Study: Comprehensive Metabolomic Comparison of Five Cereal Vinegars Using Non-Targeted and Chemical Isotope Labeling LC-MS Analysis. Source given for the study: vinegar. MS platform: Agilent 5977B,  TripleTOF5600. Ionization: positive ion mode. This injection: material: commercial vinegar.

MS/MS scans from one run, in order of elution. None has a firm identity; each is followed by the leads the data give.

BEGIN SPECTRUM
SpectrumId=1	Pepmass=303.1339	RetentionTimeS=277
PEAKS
115.054 [6] <C9H7+>
140.051 [4] <C10H6N+>
155.070 [4] <C8H11O3+>
167.062 [8]
182.082 [6] <C9H12NO3+>
193.073 [6]
195.091 [100] <C13H11N2+>
206.086 [10]
207.091 [8] <C14H11N2+>
211.083 [5]
225.098 [4]
267.113 [5] <C16H15N2O2+>
285.123 [30] <C16H17N2O3+>
303.135 [20] <C16H19N2O4+ (precursor)>
END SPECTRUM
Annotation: [M+H]+ of C16H18N2O4; best candidate, uncertain: Aspergillspin B, OCC(O)C(O)CC(O)c1nccc2c1[nH]c1ccccc12. Likely class: Harmala alkaloids. Confidence 0.59.
Chance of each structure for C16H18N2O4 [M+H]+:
- Aspergillspin B, OCC(O)C(O)CC(O)c1nccc2c1[nH]c1ccccc12: 59%
- none of these: 41%

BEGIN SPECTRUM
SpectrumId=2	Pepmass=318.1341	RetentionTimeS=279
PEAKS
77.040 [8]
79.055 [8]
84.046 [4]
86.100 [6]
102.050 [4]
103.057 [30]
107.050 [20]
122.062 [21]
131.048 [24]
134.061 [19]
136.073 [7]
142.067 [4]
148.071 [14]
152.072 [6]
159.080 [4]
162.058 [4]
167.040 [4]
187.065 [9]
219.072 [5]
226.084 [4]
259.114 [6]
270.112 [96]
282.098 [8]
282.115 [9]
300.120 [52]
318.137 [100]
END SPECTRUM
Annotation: Low-mass fragments fit 107.050 C7H7O+, 79.055 C6H7+, 77.040 C6H5+. Formula: undetermined. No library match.

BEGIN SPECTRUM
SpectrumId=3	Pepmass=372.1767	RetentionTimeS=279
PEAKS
56.052 [4]
73.048 [10]
84.045 [71] <C4H6NO+>
86.097 [50] <C5H12N+>
102.055 [27] <C4H8NO2+>
116.070 [4] <C5H10NO2+>
129.065 [10] <C5H9N2O2+>
130.049 [30] <C5H8NO3+>
141.066 [11] <C6H9N2O2+>
148.059 [77] <C5H10NO4+>
152.107 [5] <C9H14NO+>
156.136 [6]
197.066 [6] <C6H13O7+>
197.128 [100] <C10H17N2O2+>
198.073 [5] <C4H12N3O6+>
222.094 [10]
223.936 [4]
225.122 [16] <C11H17N2O3+>
248.991 [7]
249.992 [5]
250.971 [6]
251.967 [16]
261.142 [6]
267.006 [5]
267.997 [24]
282.046 [7]
356.064 [6]
372.181 [26] <C16H26N3O7+ (precursor)>
END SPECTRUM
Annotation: C16H26N3O7+; most likely C16H25N3O7 as [M+H]+. No structure assigned. Likely class: Polypeptides. Confidence 0.89.
Chance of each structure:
- CC(C)CC(NC(=O)C1CCC(=O)N1)C(=O)NC(CCC(=O)O)C(=O)O as [M+H]+ (in silico): 15%
- Glu-Leu-Glu, CC(C)CC(NC(=O)C(N)CCC(=O)O)C(=O)NC(CCC(=O)O)C(=O)O as [M+H-H2O]+: 10%
- none of these: 75%

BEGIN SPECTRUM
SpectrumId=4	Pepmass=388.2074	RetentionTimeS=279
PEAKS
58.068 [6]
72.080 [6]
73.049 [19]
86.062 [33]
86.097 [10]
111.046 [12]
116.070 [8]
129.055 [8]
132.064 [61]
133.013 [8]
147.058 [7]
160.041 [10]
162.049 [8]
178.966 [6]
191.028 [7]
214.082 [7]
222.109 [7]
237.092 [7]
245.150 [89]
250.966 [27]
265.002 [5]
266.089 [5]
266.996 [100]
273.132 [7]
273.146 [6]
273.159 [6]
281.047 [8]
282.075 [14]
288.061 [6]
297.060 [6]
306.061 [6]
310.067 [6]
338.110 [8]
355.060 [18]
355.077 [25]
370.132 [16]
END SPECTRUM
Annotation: Low-mass fragments fit 116.070 C5H10NO2+, 86.097 C5H12N+, 72.080 C4H10N+. Formula: undetermined. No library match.

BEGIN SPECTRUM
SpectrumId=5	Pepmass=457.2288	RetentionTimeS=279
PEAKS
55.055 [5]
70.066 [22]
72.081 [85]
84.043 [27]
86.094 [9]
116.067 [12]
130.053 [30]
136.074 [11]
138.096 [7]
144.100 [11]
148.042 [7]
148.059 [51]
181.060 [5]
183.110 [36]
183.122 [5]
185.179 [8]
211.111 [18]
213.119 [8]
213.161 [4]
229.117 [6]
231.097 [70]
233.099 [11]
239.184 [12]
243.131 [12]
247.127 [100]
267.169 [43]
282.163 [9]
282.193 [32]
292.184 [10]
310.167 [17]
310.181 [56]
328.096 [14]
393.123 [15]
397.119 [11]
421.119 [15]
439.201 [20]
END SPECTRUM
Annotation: Low-mass fragments fit 72.081 C4H10N+, 70.066 C4H8N+. Formula: undetermined. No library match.

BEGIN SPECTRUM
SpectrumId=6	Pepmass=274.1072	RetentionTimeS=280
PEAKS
116.070 [4] <C5H10NO2+>
122.057 [5]
127.051 [4]
128.060 [5]
138.076 [5]
150.055 [10] <C8H8NO2+>
153.070 [11] <C12H9+>
154.070 [9]
155.070 [4] <C8H11O3+>
166.067 [4]
167.073 [18]
168.083 [11]
180.074 [5]
181.068 [6]
182.102 [8]
183.066 [8] <C9H11O4+>
184.070 [4]
184.083 [5]
186.086 [6]
186.104 [6]
196.072 [27]
197.090 [14]
200.108 [7] <C13H14NO+>
201.046 [12]
208.078 [4]
209.087 [6]
210.093 [35]
211.095 [8]
212.060 [5]
212.110 [4]
214.095 [5]
228.108 [7]
242.081 [44] <C14H12NO3+>
254.082 [10]
256.096 [78] <C15H14NO3+>
274.108 [100] <C15H16NO4+ (precursor)>
END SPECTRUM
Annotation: C15H16NO4+; most likely C15H15NO4 as [M+H]+. No structure assigned. Confidence 0.77.

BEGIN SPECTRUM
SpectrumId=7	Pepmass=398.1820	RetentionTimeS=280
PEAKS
123.046 [6]
152.037 [6]
153.061 [6]
167.069 [100]
175.083 [6] <C5H11N4O3+>
181.086 [5] <C10H13O3+>
301.105 [6]
313.108 [12] <C19H13N4O+>
333.134 [9] <C19H17N4O2+>
334.141 [5]
345.142 [9]
380.211 [6]
END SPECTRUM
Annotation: Best ion formula, uncertain: C20H24N5O4+. Confidence 0.57.

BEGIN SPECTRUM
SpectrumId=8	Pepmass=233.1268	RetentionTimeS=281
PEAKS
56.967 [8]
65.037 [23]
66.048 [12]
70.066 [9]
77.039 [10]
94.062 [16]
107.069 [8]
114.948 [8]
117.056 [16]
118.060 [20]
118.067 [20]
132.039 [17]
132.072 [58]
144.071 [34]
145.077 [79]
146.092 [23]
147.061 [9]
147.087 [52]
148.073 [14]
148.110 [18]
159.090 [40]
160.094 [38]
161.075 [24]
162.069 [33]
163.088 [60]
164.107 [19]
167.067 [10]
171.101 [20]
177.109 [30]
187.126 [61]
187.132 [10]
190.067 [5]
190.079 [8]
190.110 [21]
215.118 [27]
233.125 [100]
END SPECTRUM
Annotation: Best ion formula, uncertain: C11H18N2NaO2+. Another ion of the same compound would help confirm this.

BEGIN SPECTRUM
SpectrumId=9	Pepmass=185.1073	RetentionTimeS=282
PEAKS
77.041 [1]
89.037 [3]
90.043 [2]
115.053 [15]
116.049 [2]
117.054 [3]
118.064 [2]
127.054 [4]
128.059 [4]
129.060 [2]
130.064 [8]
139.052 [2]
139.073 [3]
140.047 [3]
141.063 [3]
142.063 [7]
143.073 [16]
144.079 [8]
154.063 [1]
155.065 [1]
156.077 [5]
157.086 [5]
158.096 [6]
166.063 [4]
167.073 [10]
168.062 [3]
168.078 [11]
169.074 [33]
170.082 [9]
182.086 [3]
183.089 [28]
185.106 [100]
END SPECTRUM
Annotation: The ion is C12H13N2+. Another ion of the same compound would help confirm this.

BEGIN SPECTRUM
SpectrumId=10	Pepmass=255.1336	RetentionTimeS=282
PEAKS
67.058 [9]
80.054 [22]
81.064 [9]
121.076 [21] <C7H9N2+>
122.084 [32]
123.045 [20] <C7H7O2+>
123.088 [19]
128.044 [13]
131.050 [9] <C9H7O+>
134.081 [12] <C5H12NO3+>
135.091 [45] <C8H11N2+>
137.049 [9]
138.092 [22] <C8H12NO+>
147.088 [38]
149.106 [58] <C9H13N2+>
151.037 [29]
151.085 [14] <C8H11N2O+>
156.065 [12] <C7H10NO3+>
159.048 [13]
159.089 [35]
167.066 [12]
174.054 [12] <C10H8NO2+>
177.101 [100] <C10H13N2O+>
185.068 [14]
191.069 [29] <C11H11O3+>
195.115 [28]
199.067 [11]
200.069 [40]
201.078 [11]
209.099 [10]
213.059 [35]
213.123 [11] <C10H17N2O3+>
214.080 [32]
226.065 [10]
237.085 [26]
237.128 [19]
END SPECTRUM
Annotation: Best ion formula, uncertain: C12H19N2O4+. Confidence 0.62.

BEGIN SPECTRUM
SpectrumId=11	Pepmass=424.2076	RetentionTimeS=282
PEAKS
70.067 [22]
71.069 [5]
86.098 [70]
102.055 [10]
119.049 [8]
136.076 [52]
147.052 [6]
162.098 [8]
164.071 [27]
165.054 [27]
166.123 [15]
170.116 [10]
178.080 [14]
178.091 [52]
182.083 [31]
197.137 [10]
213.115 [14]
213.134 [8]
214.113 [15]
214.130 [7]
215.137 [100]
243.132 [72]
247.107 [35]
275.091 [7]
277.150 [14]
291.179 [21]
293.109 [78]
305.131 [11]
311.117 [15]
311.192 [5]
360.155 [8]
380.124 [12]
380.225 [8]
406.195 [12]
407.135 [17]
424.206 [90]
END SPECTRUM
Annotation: Best ion formula, uncertain: C20H30N3O7+.

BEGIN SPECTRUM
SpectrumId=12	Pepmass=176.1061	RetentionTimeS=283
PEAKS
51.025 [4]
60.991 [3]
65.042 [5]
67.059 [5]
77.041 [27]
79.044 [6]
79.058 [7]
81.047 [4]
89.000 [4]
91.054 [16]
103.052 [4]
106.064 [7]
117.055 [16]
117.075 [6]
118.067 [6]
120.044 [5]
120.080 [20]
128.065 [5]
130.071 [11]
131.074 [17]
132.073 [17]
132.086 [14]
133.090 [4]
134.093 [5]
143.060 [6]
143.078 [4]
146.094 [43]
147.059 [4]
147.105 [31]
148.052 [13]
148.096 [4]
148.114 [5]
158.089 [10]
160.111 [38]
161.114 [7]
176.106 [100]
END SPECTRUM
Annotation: Best ion formula, uncertain: C11H14NO+. The call may need more than this one scan.

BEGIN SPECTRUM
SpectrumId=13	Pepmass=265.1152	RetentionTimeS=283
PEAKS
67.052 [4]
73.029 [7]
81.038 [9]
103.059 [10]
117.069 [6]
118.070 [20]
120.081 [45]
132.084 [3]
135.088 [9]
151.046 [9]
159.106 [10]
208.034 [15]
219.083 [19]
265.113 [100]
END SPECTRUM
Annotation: Low-mass fragments fit 120.081 C8H10N+, 73.029 C3H5O2+. Formula: undetermined. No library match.

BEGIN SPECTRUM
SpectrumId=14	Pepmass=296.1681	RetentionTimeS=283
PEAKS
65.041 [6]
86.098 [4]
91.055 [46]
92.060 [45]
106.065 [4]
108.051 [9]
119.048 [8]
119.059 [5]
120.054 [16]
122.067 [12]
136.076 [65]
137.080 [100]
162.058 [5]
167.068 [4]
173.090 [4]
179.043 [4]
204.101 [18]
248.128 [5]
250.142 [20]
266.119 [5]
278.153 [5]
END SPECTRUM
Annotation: The ion is C15H23N2O4+. What was isolated is the M+1 isotope of that ion.

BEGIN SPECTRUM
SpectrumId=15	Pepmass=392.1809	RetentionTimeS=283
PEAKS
70.067 [22]
84.046 [5] <C4H6NO+>
102.054 [8] <C4H8NO2+>
103.057 [11]
116.070 [28] <C5H10NO2+>
120.081 [100] <C8H10N+>
149.020 [14] <C3H5N2O5+>
150.028 [7]
186.093 [18]
209.095 [5] <C15H13O+>
227.103 [20] <C10H15N2O4+>
245.115 [22] <C10H17N2O5+>
249.122 [65]
277.115 [26]
392.179 [6] <C19H26N3O6+ (precursor)>
END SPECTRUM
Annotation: [M+H]+ of C19H25N3O6; probably Phe-Glu-Pro, NC(Cc1ccccc1)C(=O)NC(CCC(=O)O)C(=O)N1CCCC1C(=O)O or a near isomer. Likely class: Carboxylic acids and derivatives. Confidence 0.73.
Chance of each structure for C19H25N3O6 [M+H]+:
- Phe-Glu-Pro, NC(Cc1ccccc1)C(=O)NC(CCC(=O)O)C(=O)N1CCCC1C(=O)O: 73%
- none of these: 27%

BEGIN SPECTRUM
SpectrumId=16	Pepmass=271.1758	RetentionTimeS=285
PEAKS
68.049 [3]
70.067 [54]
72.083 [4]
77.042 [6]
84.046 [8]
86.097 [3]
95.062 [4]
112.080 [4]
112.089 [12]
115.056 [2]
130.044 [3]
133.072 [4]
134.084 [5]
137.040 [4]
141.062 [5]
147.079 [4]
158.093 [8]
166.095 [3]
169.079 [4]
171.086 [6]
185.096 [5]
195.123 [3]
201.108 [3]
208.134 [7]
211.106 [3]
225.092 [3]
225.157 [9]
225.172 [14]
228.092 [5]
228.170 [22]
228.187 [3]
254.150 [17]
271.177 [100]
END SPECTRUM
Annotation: C12H23N4O3+; most likely C12H22N4O3 as [M+H]+. No structure assigned.
